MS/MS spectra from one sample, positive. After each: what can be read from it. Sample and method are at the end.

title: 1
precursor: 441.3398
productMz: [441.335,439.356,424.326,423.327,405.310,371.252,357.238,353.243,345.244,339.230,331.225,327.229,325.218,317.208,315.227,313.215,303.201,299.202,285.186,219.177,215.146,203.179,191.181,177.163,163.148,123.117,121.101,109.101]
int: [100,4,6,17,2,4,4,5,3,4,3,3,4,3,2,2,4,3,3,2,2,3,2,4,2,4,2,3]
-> Ion formula probably C29H45O3+. This scan alone may not settle the call. RT = 5.7 min.
Peak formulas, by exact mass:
m/z 441.335 C29H45O3+ precursor
m/z 423.327 C29H43O2+
m/z 345.244 C22H33O3+
m/z 339.230 C23H31O2+
m/z 331.225 C21H31O3+
m/z 327.229 C22H31O2+
m/z 325.218 C22H29O2+
m/z 317.208 C20H29O3+
m/z 313.215 C21H29O2+
m/z 299.202 C20H27O2+
m/z 285.186 C19H25O2+
m/z 203.179 C15H23+
m/z 191.181 C14H23+
m/z 177.163 C13H21+
m/z 163.148 C12H19+
m/z 109.101 C8H13+

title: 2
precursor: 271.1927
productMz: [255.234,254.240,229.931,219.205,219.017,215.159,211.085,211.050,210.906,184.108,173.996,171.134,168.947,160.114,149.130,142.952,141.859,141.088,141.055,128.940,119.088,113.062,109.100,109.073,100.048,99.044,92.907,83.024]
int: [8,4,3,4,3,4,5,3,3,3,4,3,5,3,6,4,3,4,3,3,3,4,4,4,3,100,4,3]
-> Ion formula probably C15H27O4+. This scan alone may not settle the call. RT = 5.7 min.
Peak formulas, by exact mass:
m/z 99.044 C5H7O2+

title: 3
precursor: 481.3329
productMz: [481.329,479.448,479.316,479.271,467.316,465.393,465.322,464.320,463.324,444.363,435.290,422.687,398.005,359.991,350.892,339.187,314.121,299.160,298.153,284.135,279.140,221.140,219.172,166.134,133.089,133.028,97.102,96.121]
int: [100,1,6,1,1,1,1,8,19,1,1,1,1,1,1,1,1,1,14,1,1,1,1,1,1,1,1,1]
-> Ion C29H46NaO4+, likely [M+Na]+ of C29H46O4; structure open. Another ion of the same compound would help confirm this. RT = 5.9 min.
Peak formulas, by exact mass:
m/z 481.329 C29H46NaO4+ precursor
m/z 463.324 C29H44NaO3+
m/z 299.160 C17H24NaO3+

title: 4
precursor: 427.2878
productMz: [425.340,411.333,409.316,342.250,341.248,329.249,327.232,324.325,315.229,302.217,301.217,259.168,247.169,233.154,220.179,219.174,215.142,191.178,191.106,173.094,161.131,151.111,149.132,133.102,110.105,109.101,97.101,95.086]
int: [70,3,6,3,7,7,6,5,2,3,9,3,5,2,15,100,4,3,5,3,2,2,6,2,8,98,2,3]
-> Ion formula probably C27H39O4+. RT = 6.0 min.
Peak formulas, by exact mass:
m/z 341.248 C23H33O2+
m/z 329.249 C22H33O2+
m/z 327.232 C22H31O2+
m/z 301.217 C20H29O2+
m/z 247.169 C16H23O2+
m/z 219.174 C15H23O+
m/z 191.106 C12H15O2+
m/z 109.101 C8H13+

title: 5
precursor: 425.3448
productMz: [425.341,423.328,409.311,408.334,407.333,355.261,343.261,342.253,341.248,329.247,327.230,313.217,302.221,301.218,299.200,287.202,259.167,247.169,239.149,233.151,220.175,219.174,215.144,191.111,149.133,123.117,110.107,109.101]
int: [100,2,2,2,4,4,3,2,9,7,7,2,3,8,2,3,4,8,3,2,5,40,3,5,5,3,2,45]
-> [M+H]+ of C29H44O2; a weak lead is Antioxidant 702, CC(C)(C)c1cc(Cc2cc(C(C)(C)C)c(O)c(C(C)(C)C)c2)cc(C(C)(C)C)c1O or something close to it. RT = 6.1 min.
Peak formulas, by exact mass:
m/z 425.341 C29H45O2+ precursor
m/z 409.311 C28H41O2+
m/z 407.333 C29H43O+
m/z 355.261 C24H35O2+
m/z 343.261 C23H35O2+
m/z 341.248 C23H33O2+
m/z 329.247 C22H33O2+
m/z 327.230 C22H31O2+
m/z 313.217 C21H29O2+
m/z 301.218 C20H29O2+
m/z 299.200 C20H27O2+
m/z 287.202 C19H27O2+
m/z 259.167 C17H23O2+
m/z 247.169 C16H23O2+
m/z 233.151 C15H21O2+
m/z 219.174 C15H23O+
m/z 215.144 C15H19O+
m/z 109.101 C8H13+
Candidates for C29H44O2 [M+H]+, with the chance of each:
Antioxidant 702, CC(C)(C)c1cc(Cc2cc(C(C)(C)C)c(O)c(C(C)(C)C)c2)cc(C(C)(C)C)c1O: 36%
CC(C)(C)c1cc(Cc2cc(C(C)(C)C)cc(C(C)(C)C)c2O)c(O)c(C(C)(C)C)c1: 3%
not listed: 61%

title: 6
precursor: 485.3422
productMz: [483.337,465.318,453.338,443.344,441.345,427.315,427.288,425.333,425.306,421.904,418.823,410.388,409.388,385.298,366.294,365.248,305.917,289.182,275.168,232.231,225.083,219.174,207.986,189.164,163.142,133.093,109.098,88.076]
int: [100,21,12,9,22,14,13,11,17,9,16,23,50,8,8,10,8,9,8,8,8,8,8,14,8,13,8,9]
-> Small ions: 88.076 C4H10NO+. No formula scored well. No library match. RT = 6.2 min

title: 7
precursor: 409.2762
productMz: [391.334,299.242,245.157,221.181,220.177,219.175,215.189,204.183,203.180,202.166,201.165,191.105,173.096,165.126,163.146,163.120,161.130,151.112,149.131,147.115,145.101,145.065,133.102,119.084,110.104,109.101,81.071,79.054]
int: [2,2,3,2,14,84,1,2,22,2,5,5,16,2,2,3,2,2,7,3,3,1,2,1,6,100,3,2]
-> Ion formula probably C27H37O3+. RT = 6.3 min.
Peak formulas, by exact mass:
m/z 219.175 C15H23O+
m/z 203.180 C15H23+
m/z 201.165 C15H21+
m/z 191.105 C12H15O2+
m/z 173.096 C12H13O+
m/z 109.101 C8H13+

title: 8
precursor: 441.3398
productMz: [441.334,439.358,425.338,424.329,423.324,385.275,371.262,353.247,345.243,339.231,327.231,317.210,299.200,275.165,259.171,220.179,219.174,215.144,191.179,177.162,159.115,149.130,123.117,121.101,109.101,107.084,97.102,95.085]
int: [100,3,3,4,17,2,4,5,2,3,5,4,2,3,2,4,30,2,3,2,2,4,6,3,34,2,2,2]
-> Ion C29H45O3+, likely [M+H]+ of C29H44O3; structure open. RT = 6.7 min.
Peak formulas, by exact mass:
m/z 441.334 C29H45O3+ precursor
m/z 423.324 C29H43O2+
m/z 385.275 C25H37O3+
m/z 371.262 C24H35O3+
m/z 353.247 C24H33O2+
m/z 345.243 C22H33O3+
m/z 339.231 C23H31O2+
m/z 327.231 C22H31O2+
m/z 317.210 C20H29O3+
m/z 299.200 C20H27O2+
m/z 275.165 C17H23O3+
m/z 259.171 C17H23O2+
m/z 219.174 C15H23O+
m/z 215.144 C15H19O+
m/z 191.179 C14H23+
m/z 177.162 C13H21+
m/z 109.101 C8H13+
m/z 107.084 C8H11+
m/z 97.102 C7H13+
m/z 95.085 C7H11+

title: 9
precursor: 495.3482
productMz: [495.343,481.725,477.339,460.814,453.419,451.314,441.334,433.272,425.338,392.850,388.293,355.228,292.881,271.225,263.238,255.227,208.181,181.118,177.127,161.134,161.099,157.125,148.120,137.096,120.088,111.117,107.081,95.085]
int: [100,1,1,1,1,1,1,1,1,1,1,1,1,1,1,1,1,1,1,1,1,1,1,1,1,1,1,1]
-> Ion formula probably C30H48NaO4+. Another ion of the same compound would help confirm this. RT = 6.8 min.
Peak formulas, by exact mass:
m/z 495.343 C30H48NaO4+ precursor
m/z 477.339 C30H46NaO3+
m/z 451.314 C28H44NaO3+
m/z 271.225 C16H31O3+
m/z 263.238 C18H31O+
m/z 181.118 C9H18NaO2+
m/z 177.127 C12H17O+
m/z 161.134 C12H17+
m/z 137.096 C9H13O+
m/z 111.117 C8H15+

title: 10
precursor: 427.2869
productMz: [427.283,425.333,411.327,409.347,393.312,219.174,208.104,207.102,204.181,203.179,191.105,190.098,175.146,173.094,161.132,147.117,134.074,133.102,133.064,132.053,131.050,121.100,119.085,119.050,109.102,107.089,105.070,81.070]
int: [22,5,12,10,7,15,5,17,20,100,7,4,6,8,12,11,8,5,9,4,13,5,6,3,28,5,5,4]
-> Ion formula probably C27H39O4+. RT = 7.1 min.
Peak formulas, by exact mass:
m/z 427.283 C27H39O4+ precursor
m/z 219.174 C15H23O+
m/z 207.102 C12H15O3+
m/z 203.179 C15H23+
m/z 191.105 C12H15O2+
m/z 175.146 C13H19+
m/z 173.094 C12H13O+
m/z 161.132 C12H17+
m/z 133.102 C10H13+
m/z 133.064 C9H9O+
m/z 131.050 C9H7O+
m/z 119.085 C9H11+
m/z 109.102 C8H13+
m/z 105.070 C8H9+
m/z 81.070 C6H9+

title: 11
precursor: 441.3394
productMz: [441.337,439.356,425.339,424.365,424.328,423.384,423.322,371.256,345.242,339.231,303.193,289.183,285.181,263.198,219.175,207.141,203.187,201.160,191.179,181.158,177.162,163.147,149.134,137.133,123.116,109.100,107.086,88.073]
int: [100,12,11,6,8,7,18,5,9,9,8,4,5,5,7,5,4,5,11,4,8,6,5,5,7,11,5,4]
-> The ion is C29H45O3+. This scan alone may not settle the call. RT = 7.1 min.
Peak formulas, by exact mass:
m/z 441.337 C29H45O3+ precursor
m/z 423.322 C29H43O2+
m/z 371.256 C24H35O3+
m/z 345.242 C22H33O3+
m/z 339.231 C23H31O2+
m/z 303.193 C19H27O3+
m/z 289.183 C18H25O3+
m/z 263.198 C17H27O2+
m/z 219.175 C15H23O+
m/z 191.179 C14H23+
m/z 181.158 C12H21O+
m/z 177.162 C13H21+
m/z 163.147 C12H19+
m/z 137.133 C10H17+
m/z 109.100 C8H13+
m/z 107.086 C8H11+

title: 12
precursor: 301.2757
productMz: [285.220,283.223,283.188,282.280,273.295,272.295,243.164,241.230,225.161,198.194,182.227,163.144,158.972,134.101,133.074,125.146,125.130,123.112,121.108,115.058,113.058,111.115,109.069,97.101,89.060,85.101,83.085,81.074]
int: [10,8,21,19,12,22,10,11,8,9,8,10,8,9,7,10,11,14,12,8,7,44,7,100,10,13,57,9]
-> Ion formula probably C18H37O3+. RT = 7.4 min.
Peak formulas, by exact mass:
m/z 113.058 C6H9O2+
m/z 111.115 C8H15+
m/z 97.101 C7H13+
m/z 85.101 C6H13+
m/z 83.085 C6H11+
Candidates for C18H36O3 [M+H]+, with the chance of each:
2-hydroxyoctadecanoate, CCCCCCCCCCCCCCCCC(O)C(=O)O: 25%
16-hydroxy stearic acid, CCC(O)CCCCCCCCCCCCCCC(=O)O: 4%
ethyl 11-hydroxyhexadecanoate, CCCCCC(O)CCCCCCCCCC(=O)OCC: 3%
not listed: 68%

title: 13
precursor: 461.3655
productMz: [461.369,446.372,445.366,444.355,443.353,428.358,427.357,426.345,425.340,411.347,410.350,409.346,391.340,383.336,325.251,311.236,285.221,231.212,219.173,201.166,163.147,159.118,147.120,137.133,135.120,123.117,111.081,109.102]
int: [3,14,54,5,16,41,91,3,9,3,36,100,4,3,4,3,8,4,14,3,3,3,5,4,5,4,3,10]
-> Ion C29H49O4+, likely [M+H]+ of C29H48O4; structure open. RT = 7.5 min

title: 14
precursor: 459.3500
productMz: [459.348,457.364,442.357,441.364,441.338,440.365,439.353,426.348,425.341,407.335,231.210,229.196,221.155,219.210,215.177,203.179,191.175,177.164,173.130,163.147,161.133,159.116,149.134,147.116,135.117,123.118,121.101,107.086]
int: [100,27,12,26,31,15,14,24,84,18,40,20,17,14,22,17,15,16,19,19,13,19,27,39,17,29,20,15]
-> Ion C29H47O4+, likely [M+H]+ of C29H46O4; structure open. RT = 8.2 min.
Peak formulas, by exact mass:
m/z 459.348 C29H47O4+ precursor
m/z 441.338 C29H45O3+
m/z 231.210 C17H27+
m/z 229.196 C17H25+
m/z 221.155 C14H21O2+
m/z 219.210 C16H27+
m/z 215.177 C16H23+
m/z 203.179 C15H23+
m/z 177.164 C13H21+
m/z 163.147 C12H19+
m/z 161.133 C12H17+
m/z 159.116 C12H15+
m/z 135.117 C10H15+
m/z 107.086 C8H11+

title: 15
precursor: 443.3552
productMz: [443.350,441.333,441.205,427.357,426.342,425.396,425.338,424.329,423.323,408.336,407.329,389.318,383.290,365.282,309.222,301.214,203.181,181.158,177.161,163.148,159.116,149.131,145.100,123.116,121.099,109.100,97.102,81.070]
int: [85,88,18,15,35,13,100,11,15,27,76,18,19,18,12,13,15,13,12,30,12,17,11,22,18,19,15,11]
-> Ion C29H47O3+, likely [M+H]+ of C29H46O3; structure open. RT = 8.2 min.
Peak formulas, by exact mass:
m/z 443.350 C29H47O3+ precursor
m/z 425.338 C29H45O2+
m/z 407.329 C29H43O+
m/z 389.318 C29H41+
m/z 383.290 C26H39O2+
m/z 365.282 C26H37O+
m/z 301.214 C20H29O2+
m/z 203.181 C15H23+
m/z 181.158 C12H21O+
m/z 163.148 C12H19+
m/z 159.116 C12H15+
m/z 145.100 C11H13+
m/z 109.100 C8H13+
m/z 97.102 C7H13+
m/z 81.070 C6H9+

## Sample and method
Species: Euphorbia hyssopifolia
Mass spectrometer: Maxis II q-TOF
Preparation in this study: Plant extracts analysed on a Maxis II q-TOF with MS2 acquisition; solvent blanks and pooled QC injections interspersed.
Run details: material: stem
Data set: Various plant parts
